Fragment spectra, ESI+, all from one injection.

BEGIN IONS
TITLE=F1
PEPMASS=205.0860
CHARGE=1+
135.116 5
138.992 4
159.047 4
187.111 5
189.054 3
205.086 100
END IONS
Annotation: Tentative composition C12H13O3+. This scan alone may not settle the call. It comes off at 12.0 min.

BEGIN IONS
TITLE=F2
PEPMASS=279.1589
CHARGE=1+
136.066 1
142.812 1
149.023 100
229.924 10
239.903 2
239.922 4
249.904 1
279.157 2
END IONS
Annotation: Ion C16H23O4+, likely [M+H]+ of C16H22O4; structure open. (p = 0.92). It comes off at 12.2 min.
Chance of each structure for C16H22O4 [M+H]+: Dibutyl phthalate, CCCCOC(=O)c1ccccc1C(=O)OCCCC: 30%; Diisobutyl phthalate, CC(C)COC(=O)c1ccccc1C(=O)OCC(C)C: 8%; MEHP, CCCCC(CC)COC(=O)c1ccccc1C(=O)O: 5%; Octyl hydrogen phthalate, CCCCCCCCOC(=O)c1ccccc1C(=O)O: 5%; something else: 52%
Assigned peaks: 279.157: C16H23O4+ precursor; 149.023: C8H5O3+ (C8H18O lost)

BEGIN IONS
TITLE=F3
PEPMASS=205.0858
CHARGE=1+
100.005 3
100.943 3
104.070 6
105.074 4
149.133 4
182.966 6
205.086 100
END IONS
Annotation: Tentative composition C12H13O3+. This scan alone may not settle the call. It comes off at 12.5 min.

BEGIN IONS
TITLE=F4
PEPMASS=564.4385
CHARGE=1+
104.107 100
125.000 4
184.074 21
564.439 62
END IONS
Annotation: Ion C30H63NO6P+, likely [M+H]+ of C30H62NO6P; structure open. Class: Glycerophospholipids. (p = 0.94). It comes off at 12.2 min.
Assigned peaks: 564.439: C30H63NO6P+ precursor; 184.074: C5H15NO4P+; 104.107: C5H14NO+

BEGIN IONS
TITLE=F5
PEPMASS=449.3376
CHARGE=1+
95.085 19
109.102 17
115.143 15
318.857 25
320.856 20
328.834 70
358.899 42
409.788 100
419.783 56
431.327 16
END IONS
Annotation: Tentative composition C26H45N2O4+. This scan alone may not settle the call. It comes off at 12.3 min.

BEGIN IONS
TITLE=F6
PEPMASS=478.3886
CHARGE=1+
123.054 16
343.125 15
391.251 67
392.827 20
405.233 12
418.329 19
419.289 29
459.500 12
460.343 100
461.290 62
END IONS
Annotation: Tentative composition C29H52NO4+. Some main peaks are unassigned, so the spectrum may be mixed. It comes off at 11.5 min.

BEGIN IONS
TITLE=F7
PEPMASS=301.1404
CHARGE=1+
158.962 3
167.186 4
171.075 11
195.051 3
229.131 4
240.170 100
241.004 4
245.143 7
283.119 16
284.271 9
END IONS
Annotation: The ion is C16H22NaO4+. This ion alone may not settle the call. Some main peaks are unassigned, so the spectrum may be mixed. It comes off at 11.5 min.

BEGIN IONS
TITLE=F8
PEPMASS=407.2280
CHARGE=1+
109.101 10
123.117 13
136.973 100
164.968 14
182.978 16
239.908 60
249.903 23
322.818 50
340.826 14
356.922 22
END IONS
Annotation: Ion C20H39O4S2+, likely [M+H]+ of C20H38O4S2; structure open. It comes off at 11.4 min.

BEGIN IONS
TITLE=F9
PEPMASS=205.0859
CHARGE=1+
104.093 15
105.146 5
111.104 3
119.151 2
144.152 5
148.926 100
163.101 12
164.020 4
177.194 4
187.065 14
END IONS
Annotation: Tentative composition C12H13O3+. This scan alone may not settle the call. Some main peaks are unassigned, so the spectrum may be mixed. It comes off at 11.8 min.

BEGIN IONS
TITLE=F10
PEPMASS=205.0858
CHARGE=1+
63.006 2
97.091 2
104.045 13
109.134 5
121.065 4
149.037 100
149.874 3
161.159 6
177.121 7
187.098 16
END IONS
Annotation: Tentative composition C12H13O3+. This scan alone may not settle the call. Some main peaks are unassigned, so the spectrum may be mixed. It comes off at 11.6 min.

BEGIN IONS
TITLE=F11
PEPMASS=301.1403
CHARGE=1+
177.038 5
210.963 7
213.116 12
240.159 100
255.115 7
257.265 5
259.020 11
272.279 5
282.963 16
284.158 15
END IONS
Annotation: Tentative composition C16H22NaO4+. This scan alone may not settle the call. Some main peaks are unassigned, so the spectrum may be mixed. It comes off at 11.7 min.

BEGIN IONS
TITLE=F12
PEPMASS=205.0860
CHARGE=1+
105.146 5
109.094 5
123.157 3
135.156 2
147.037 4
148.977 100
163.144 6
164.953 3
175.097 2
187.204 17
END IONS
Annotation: Tentative composition C12H13O3+. This scan alone may not settle the call. Some main peaks are unassigned, so the spectrum may be mixed. It comes off at 12.0 min.

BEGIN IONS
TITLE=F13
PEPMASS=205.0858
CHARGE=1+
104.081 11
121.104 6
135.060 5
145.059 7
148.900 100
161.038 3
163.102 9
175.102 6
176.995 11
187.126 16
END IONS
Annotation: Tentative composition C12H13O3+. This scan alone may not settle the call. Some main peaks are unassigned, so the spectrum may be mixed. It comes off at 12.3 min.

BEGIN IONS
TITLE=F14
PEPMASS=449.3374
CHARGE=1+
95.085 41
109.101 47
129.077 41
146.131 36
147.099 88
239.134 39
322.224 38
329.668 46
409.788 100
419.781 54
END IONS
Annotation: Tentative composition C26H45N2O4+. This scan alone may not settle the call. It comes off at 11.8 min.

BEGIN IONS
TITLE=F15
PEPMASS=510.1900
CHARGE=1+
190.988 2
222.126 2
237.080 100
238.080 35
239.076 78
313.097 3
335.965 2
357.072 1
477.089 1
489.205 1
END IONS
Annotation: Formula candidates: C23H32N3O8S+ (71% of fragment height). It comes off at 12.2 min.

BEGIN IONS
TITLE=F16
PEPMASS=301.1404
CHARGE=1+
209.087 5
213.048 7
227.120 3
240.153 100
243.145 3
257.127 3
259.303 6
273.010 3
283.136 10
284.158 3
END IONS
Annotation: Tentative composition C16H22NaO4+. This scan alone may not settle the call. Some main peaks are unassigned, so the spectrum may be mixed. It comes off at 12.5 min.

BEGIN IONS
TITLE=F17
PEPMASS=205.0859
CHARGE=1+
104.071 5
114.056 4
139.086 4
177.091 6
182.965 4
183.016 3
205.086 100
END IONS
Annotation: Tentative composition C12H13O3+. It comes off at 11.8 min.

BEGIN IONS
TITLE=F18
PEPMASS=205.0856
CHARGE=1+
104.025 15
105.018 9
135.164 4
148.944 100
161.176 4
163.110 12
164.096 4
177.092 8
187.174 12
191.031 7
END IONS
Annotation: The ion is C12H13O3+. May be an in-source fragment. Some main peaks are unassigned, so the spectrum may be mixed. It comes off at 12.1 min.

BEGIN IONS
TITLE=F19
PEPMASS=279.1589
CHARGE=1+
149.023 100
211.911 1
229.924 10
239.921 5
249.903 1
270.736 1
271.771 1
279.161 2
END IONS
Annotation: Ion C16H23O4+, likely [M+H]+ of C16H22O4; structure open. Class: Benzene and substituted derivatives. (p = 0.92). It comes off at 11.6 min.
Chance of each structure for C16H22O4 [M+H]+: Dibutyl phthalate, CCCCOC(=O)c1ccccc1C(=O)OCCCC: 30%; Diisobutyl phthalate, CC(C)COC(=O)c1ccccc1C(=O)OCC(C)C: 8%; MEHP, CCCCC(CC)COC(=O)c1ccccc1C(=O)O: 5%; Octyl hydrogen phthalate, CCCCCCCCOC(=O)c1ccccc1C(=O)O: 5%; something else: 52%
Assigned peaks: 279.161: C16H23O4+ precursor; 149.023: C8H5O3+ (C8H18O lost)

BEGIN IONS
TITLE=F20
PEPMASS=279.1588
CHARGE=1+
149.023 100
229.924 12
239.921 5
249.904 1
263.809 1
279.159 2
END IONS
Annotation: Ion C16H23O4+, likely [M+H]+ of C16H22O4; structure open. (p = 0.92). It comes off at 12.5 min.
Chance of each structure for C16H22O4 [M+H]+: Dibutyl phthalate, CCCCOC(=O)c1ccccc1C(=O)OCCCC: 30%; Diisobutyl phthalate, CC(C)COC(=O)c1ccccc1C(=O)OCC(C)C: 8%; MEHP, CCCCC(CC)COC(=O)c1ccccc1C(=O)O: 5%; Octyl hydrogen phthalate, CCCCCCCCOC(=O)c1ccccc1C(=O)O: 5%; something else: 52%
Assigned peaks: 279.159: C16H23O4+ precursor; 149.023: C8H5O3+ (C8H18O lost)

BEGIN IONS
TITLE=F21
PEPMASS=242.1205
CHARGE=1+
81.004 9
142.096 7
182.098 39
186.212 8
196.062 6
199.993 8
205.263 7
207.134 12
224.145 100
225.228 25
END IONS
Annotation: Tentative composition C12H20NO2S+. This scan alone may not settle the call. Some main peaks are unassigned, so the spectrum may be mixed. It comes off at 11.5 min.

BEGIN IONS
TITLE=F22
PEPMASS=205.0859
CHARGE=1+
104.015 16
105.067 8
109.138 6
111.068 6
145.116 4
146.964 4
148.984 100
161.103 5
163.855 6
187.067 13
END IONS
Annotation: Tentative composition C12H13O3+. This scan alone may not settle the call. Some main peaks are unassigned, so the spectrum may be mixed. It comes off at 11.4 min.

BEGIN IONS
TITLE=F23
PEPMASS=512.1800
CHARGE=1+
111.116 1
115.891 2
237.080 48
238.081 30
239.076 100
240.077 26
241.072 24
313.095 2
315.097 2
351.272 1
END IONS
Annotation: Unassigned. It comes off at 12.1 min.

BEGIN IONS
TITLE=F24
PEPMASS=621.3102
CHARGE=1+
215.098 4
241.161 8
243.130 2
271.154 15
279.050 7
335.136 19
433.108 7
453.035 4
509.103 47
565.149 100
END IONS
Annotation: The ion is C33H51O7P2+. This scan alone may not settle the call. Some main peaks are unassigned, so the spectrum may be mixed. It comes off at 12.0 min.

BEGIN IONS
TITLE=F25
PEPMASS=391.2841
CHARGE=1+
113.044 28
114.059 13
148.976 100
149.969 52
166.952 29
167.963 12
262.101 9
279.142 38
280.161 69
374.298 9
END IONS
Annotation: Tentative composition C24H39O4+. This scan alone may not settle the call. Some main peaks are unassigned, so the spectrum may be mixed. It comes off at 12.2 min.

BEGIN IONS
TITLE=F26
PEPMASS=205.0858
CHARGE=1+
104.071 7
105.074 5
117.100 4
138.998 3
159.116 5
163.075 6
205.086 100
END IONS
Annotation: Tentative composition C12H13O3+. This scan alone may not settle the call. It comes off at 11.6 min.

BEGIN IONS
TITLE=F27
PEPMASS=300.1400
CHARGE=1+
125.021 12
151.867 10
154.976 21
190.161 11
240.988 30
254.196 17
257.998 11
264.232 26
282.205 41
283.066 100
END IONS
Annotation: Tentative composition C10H18N7O4+. This scan alone may not settle the call. Some main peaks are unassigned, so the spectrum may be mixed. It comes off at 11.5 min.

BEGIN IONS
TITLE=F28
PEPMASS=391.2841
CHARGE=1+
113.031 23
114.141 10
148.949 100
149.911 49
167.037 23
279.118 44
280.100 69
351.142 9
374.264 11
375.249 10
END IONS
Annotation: Tentative composition C24H39O4+. This scan alone may not settle the call. Some main peaks are unassigned, so the spectrum may be mixed. It comes off at 12.4 min.

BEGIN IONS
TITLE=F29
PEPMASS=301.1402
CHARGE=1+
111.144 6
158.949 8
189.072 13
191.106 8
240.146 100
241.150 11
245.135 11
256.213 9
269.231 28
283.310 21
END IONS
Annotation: Tentative composition C16H22NaO4+. This scan alone may not settle the call. It comes off at 12.1 min.

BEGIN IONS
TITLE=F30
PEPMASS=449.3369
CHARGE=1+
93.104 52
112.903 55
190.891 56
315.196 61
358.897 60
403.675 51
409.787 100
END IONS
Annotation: The ion is C26H45N2O4+. This scan alone may not settle the call. It comes off at 11.5 min.

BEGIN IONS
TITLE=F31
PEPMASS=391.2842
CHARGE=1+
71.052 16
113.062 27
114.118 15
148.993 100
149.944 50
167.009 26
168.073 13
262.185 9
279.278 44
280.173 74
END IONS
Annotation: Tentative composition C24H39O4+. This scan alone may not settle the call. Some main peaks are unassigned, so the spectrum may be mixed. It comes off at 11.7 min.

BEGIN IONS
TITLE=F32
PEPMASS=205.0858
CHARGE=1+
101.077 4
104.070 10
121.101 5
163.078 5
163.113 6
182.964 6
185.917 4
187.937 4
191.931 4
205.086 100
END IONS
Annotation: Tentative composition C12H13O3+. This scan alone may not settle the call. It comes off at 12.3 min.

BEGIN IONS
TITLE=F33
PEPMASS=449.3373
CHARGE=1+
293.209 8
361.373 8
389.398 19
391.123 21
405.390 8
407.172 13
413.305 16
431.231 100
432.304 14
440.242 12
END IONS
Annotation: Tentative composition C26H45N2O4+. This scan alone may not settle the call. Some main peaks are unassigned, so the spectrum may be mixed. It comes off at 11.7 min.

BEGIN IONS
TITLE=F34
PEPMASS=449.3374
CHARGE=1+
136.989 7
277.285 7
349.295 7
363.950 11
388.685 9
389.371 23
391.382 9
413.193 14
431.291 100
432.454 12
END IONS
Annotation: Tentative composition C26H45N2O4+. This scan alone may not settle the call. Some main peaks are unassigned, so the spectrum may be mixed. It comes off at 11.9 min.

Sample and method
Sample origin: Homo sapiens
Instrument: LTQ Velos ETD
Material: blood plasma
Clinical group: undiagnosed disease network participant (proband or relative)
Method: LC-MS/MS lipidomics, positive mode
Project: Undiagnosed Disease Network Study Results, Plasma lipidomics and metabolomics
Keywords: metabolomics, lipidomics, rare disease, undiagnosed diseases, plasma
